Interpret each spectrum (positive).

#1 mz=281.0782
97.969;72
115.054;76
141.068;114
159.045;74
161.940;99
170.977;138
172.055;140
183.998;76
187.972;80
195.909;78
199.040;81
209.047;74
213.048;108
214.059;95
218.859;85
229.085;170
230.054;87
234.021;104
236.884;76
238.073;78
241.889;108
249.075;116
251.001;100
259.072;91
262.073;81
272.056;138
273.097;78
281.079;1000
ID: Tentative composition C15H14NaO4+. tR 901 s.

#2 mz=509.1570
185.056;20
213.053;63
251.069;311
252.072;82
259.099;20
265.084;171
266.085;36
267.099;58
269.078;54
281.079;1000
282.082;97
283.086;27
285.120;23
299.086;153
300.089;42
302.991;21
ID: Likely formula C29H26O7 ([M+Na]+, ion C29H26NaO7+). A better scan would help confirm this. tR 901 s.
Peak formulas, by exact mass: 213.053 = C11H10NaO3+ | 265.084 = C15H14NaO3+ | 267.099 = C15H16NaO3+ | 269.078 = C14H14NaO4+ | 281.079 = C15H14NaO4+

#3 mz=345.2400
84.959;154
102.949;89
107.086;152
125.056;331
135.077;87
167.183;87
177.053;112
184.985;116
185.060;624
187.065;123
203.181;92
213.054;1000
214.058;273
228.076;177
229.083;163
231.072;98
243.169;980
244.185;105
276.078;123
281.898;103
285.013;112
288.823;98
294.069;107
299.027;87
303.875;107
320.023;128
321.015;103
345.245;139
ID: Tentative composition C20H34NaO3+. Much of the strong signal is not assigned to this ion. tR 900 s.

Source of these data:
MS platform: maXis 4G
Method: maXis 4G LC-MS
Run type: blank
Study: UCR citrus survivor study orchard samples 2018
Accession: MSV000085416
